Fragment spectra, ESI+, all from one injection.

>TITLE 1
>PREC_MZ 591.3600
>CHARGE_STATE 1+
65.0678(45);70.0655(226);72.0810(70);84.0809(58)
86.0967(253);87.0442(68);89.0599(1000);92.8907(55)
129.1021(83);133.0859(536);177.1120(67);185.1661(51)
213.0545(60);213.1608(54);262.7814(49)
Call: By mass alone: 133.0859 C6H13O3+, 129.1021 C6H13N2O+, 89.0599 C4H9O2+, 87.0442 C4H7O2+, 86.0967 C5H12N+, 84.0809 C5H10N+, 72.0810 C4H10N+, 70.0655 C4H8N+. Formula candidates: C27H51N4O10+, score 0.10. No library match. RT 3.0 min.

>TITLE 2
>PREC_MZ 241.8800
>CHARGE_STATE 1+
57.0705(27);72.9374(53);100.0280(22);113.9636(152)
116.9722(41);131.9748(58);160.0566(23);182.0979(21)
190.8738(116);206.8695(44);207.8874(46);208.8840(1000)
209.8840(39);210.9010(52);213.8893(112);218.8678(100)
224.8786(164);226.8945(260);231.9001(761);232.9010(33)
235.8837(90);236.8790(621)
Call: Reads as inorganic or metal-containing ion. Confidence 0.80. RT 7.6 min.

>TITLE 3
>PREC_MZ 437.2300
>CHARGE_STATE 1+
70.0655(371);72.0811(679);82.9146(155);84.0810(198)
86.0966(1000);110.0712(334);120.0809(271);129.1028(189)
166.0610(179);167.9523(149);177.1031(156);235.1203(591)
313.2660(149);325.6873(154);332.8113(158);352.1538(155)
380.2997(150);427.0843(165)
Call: By mass alone: 129.1028 C6H13N2O+, 120.0809 C8H10N+, 110.0712 C5H8N3+, 86.0966 C5H12N+, 84.0810 C5H10N+, 72.0811 C4H10N+, 70.0655 C4H8N+. Formula candidates: C23H29N6O3+, score 0.12. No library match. RT 2.6 min.

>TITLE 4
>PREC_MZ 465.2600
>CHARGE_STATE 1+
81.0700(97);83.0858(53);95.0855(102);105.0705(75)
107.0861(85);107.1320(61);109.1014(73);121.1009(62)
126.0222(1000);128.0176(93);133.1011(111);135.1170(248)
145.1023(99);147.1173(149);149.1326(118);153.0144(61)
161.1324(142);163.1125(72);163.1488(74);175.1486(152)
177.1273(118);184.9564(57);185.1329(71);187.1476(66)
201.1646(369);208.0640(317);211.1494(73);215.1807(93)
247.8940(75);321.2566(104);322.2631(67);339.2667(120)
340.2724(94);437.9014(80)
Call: By mass alone: 163.1488 C12H19+, 163.1125 C11H15O+, 161.1324 C12H17+, 149.1326 C11H17+, 147.1173 C11H15+, 135.1170 C10H15+, 133.1011 C10H13+, 121.1009 C9H13+, 109.1014 C8H13+, 107.0861 C8H11+, 105.0705 C8H9+, 95.0855 C7H11+, 83.0858 C6H11+, 81.0700 C6H9+. No confident formula. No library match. RT 4.5 min.

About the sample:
Acquired on: Q Exactive
Sample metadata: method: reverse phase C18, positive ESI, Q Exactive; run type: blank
Data set: ABX 3D Mouse Plates 1-16
Repository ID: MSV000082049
